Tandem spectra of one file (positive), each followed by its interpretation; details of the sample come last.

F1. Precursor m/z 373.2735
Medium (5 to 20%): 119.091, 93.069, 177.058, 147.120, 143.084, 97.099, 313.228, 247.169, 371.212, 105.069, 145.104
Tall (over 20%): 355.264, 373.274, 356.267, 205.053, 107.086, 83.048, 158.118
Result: The ion is C24H37O3+. Retention time: 162 s.

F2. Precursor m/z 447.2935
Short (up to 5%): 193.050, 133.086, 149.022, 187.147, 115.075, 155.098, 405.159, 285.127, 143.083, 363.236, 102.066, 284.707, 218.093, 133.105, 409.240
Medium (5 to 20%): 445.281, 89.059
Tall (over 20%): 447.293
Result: Tentative composition C21H44NaO8+. Another ion of the same compound would help confirm this. Retention time: 163 s.

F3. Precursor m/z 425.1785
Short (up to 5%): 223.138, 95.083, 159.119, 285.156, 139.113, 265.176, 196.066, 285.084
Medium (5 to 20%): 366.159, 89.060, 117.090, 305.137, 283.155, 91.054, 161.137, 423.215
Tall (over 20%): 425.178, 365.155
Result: Low-mass fragments fit 91.054 C7H7+, 89.060 C4H9O2+. Retention time: 164 s.

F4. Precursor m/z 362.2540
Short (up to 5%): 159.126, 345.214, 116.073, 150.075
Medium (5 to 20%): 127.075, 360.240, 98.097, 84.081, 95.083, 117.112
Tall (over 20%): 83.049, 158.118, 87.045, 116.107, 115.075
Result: Low-mass fragments fit 127.075 C7H11O2+, 116.107 C6H14NO+, 115.075 C6H11O2+, 84.081 C5H10N+, 83.049 C5H7O+. Retention time: 165 s.

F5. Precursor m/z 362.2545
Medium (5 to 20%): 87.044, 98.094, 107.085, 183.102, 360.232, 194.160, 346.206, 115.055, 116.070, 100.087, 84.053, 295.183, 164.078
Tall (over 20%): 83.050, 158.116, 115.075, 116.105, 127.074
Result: Tentative composition C18H36NO6+. The call may need more than this one scan. Confidence 0.57. Retention time: 166 s.
Annotated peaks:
  183.102 C10H15O3+
  115.075 C6H11O2+
  107.085 C8H11+
  87.044 C4H7O2+
  83.050 C5H7O+

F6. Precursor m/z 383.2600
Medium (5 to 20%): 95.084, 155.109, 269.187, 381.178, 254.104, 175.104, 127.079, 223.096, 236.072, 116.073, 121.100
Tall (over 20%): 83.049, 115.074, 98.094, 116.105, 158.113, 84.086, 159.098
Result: Low-mass fragments fit 83.049 C5H7O+. Retention time: 166 s.

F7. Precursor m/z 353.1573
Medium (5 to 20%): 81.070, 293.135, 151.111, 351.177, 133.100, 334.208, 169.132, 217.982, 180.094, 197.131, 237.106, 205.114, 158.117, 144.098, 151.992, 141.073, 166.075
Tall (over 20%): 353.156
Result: Tentative composition C16H26NaO7+. Retention time: 166 s.

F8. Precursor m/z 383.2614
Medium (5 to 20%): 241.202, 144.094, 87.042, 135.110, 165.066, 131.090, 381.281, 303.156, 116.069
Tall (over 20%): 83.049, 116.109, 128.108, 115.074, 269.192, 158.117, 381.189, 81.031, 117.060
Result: Low-mass fragments fit 83.049 C5H7O+. Retention time: 167 s.

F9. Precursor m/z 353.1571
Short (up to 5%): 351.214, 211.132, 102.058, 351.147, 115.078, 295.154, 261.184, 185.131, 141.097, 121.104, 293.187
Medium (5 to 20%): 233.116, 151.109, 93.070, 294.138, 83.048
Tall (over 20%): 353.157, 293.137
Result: The ion is C16H26NaO7+. Retention time: 167 s.

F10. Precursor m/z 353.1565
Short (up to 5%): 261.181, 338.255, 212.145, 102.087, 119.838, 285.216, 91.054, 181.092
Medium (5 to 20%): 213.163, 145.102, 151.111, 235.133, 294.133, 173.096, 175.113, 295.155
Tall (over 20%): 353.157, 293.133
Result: Tentative composition C16H26NaO7+. Retention time: 168 s.

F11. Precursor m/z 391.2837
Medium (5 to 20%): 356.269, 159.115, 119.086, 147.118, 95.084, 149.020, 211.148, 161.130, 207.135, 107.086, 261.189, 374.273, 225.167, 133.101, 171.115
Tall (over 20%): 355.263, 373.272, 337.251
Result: The ion is C24H39O4+. Class: Steroids and steroid derivatives. This scan alone may not settle the call. Confidence 0.98. Retention time: 168 s.
Annotated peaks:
  373.272 C24H37O3+ (H2O lost)
  355.263 C24H35O2+ (2 H2O lost)
  211.148 C16H19+
  133.101 C10H13+
  119.086 C9H11+
  107.086 C8H11+

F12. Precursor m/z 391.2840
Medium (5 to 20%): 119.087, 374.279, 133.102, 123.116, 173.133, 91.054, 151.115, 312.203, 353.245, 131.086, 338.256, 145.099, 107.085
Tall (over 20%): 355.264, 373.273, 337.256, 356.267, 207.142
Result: The ion is C24H39O4+. Class: Steroids and steroid derivatives. This scan alone may not settle the call. Confidence 0.98. Retention time: 169 s.
Annotated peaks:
  373.273 C24H37O3+ (H2O lost)
  355.264 C24H35O2+ (2 H2O lost)
  173.133 C13H17+
  133.102 C10H13+
  131.086 C10H11+
  123.116 C9H15+
  107.085 C8H11+
  91.054 C7H7+

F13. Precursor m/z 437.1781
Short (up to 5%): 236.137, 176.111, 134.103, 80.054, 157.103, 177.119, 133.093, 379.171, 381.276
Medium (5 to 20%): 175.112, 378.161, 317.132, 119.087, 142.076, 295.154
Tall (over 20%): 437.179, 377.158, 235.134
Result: Tentative composition C20H30NaO9+. This scan alone may not settle the call. Confidence 0.81. Retention time: 169 s.
Annotated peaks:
  437.179 precursor
  379.171 C18H28NaO7+ (C2H2O2 lost)
  377.158 C18H26NaO7+ (C2H4O2 lost)
  295.154 C16H23O5+
  235.134 C14H19O3+
  175.112 C12H15O+

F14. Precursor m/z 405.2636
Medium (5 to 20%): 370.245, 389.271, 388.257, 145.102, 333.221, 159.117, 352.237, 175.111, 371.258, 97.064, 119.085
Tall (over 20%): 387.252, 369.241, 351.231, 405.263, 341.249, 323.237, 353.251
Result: Likely formula C24H36O5 ([M+H]+, ion C24H37O5+). Class: Steroids and steroid derivatives. Confidence 0.95. Retention time: 170 s.
Annotated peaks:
  405.263 precursor
  387.252 C24H35O4+ (H2O lost)
  369.241 C24H33O3+ (2 H2O lost)
  351.231 C24H31O2+ (3 H2O lost)
  333.221 C24H29O+ (H8O4 lost)
  323.237 C23H31O+ (CH6O4 lost)
  159.117 C12H15+
  119.085 C9H11+
  97.064 C6H9O+
Chance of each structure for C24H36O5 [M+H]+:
  7beta-hydroxy-3,12-dioxo-5beta-cholan-24-oate, CC(CCC(=O)O)C1CCC2C3C(O)CC4CC(=O)CCC4(C)C3CC(=O)C12C 0.19
  3alpha-Hydroxy-1,7-dioxo-5beta-cholan-24-oic Acid, CC(CCC(=O)O)C1CCC2C3C(=O)CC4CC(O)CC(=O)C4(C)C3CCC12C 0.05
  6,7-diketolithocholic acid, CC(CCC(=O)O)C1CCC2C3C(=O)C(=O)C4CC(O)CCC4(C)C3CCC12C 0.05
  2beta,3beta-Dihydroxy-6-oxo-5alpha-chol-7-en-24-oic acid, CC(CCC(=O)O)C1CCC2C3=CC(=O)C4CC(O)C(O)CC4(C)C3CCC21C 0.03
  other 0.68

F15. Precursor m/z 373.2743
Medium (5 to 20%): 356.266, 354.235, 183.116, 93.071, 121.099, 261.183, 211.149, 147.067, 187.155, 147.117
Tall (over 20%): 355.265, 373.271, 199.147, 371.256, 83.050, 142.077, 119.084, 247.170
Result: Low-mass fragments fit 147.117 C11H15+, 83.050 C5H7O+. Retention time: 170 s.

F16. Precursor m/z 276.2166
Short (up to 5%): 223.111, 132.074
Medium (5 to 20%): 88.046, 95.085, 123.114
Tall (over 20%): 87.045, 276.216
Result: Formula candidates: C14H30NO4+ (29% of fragment height). Low-mass fragments fit 87.045 C4H7O2+. Retention time: 170 s.

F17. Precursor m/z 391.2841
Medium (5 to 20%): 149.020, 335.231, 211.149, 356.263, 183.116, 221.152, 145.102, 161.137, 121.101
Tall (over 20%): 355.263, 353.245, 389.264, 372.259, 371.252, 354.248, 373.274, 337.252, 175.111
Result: Likely formula C24H38O4 ([M+H]+, ion C24H39O4+). Retention time: 170 s.

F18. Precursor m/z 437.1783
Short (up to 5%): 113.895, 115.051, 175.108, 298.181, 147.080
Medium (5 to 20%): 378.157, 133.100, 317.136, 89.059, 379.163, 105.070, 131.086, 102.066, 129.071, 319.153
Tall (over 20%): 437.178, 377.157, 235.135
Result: Tentative composition C20H30NaO9+. Confidence 0.80. Retention time: 171 s.
Annotated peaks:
  437.178 precursor
  377.157 C18H26NaO7+ (C2H4O2 lost)
  319.153 C18H23O5+
  317.136 C16H22NaO5+
  147.080 C10H11O+
  133.100 C10H13+
  131.086 C10H11+
  105.070 C8H9+
  89.059 C4H9O2+

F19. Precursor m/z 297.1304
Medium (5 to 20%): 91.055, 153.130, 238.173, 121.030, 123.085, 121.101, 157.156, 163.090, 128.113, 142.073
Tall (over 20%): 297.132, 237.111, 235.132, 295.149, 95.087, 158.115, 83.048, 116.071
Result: Tentative composition C13H22NaO6+. Retention time: 171 s.

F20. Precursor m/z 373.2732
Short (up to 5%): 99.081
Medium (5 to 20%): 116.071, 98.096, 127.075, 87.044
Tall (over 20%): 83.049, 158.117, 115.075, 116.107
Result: Tentative composition C24H37O3+. Confidence 0.70. Retention time: 175 s.
Annotated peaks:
  127.075 C7H11O2+
  115.075 C6H11O2+
  99.081 C6H11O+
  87.044 C4H7O2+
  83.049 C5H7O+

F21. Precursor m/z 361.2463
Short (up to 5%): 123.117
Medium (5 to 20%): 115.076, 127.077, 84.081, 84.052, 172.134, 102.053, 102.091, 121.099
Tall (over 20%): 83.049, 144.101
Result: Low-mass fragments fit 115.076 C6H11O2+, 84.081 C5H10N+, 83.049 C5H7O+. Retention time: 179 s.

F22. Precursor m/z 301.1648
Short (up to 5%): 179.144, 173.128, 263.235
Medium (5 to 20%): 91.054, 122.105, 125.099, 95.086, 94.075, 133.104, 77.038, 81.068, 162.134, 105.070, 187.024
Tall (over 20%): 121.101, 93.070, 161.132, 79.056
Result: Likely formula C15H24O6 ([M+H]+, ion C15H25O6+). Confidence 0.86. Retention time: 182 s.
Annotated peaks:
  187.024 C7H7O6+
  179.144 C12H19O+
  161.132 C12H17+
  121.101 C9H13+
  105.070 C8H9+
  95.086 C7H11+
  93.070 C7H9+
  91.054 C7H7+
  77.038 C6H5+

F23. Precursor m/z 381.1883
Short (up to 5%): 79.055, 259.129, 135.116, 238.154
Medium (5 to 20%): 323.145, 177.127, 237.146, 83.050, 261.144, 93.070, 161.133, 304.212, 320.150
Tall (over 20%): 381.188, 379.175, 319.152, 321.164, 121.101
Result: Likely formula C18H30O7 ([M+Na]+, ion C18H30NaO7+). Confidence 0.96. Retention time: 182 s.
Annotated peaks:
  381.188 precursor
  323.145 C15H24NaO6+ (C3H6O lost)
  319.152 C16H24NaO5+ (C2H6O2 lost)
  237.146 C12H22NaO3+
  177.127 C12H17O+
  161.133 C12H17+
  121.101 C9H13+
  93.070 C7H9+
  83.050 C5H7O+
  79.055 C6H7+
Chance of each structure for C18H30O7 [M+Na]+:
  2-[6-(2,4-diacetyloxybutyl)-3-methyloxan-2-yl]ethyl acetate, CC(=O)OCCC(CC1CCC(C)C(CCOC(C)=O)O1)OC(C)=O 0.16
  other 0.84

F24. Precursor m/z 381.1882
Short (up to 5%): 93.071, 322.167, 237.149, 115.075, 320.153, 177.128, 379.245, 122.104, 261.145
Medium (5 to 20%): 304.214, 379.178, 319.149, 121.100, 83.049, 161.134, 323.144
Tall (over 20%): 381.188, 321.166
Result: Tentative composition C18H30NaO7+. This scan alone may not settle the call. Retention time: 183 s.

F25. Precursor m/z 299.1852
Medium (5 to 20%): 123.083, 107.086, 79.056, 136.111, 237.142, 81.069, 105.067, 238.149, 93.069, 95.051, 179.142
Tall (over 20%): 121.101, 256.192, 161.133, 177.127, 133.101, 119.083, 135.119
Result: The ion is C16H27O5+. Retention time: 183 s.

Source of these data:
Organism or sample type: Homo sapiens
Acquired on: maXis
Preparation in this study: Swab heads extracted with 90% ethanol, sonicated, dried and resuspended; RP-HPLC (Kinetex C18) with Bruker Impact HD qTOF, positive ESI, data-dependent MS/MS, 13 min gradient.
Material: feces (swab extract)
Extract: 90% ethanol
Method: RP C18 LC-MS/MS positive, maXis qTOF
Study: AMG 500 antibiotics 09222016
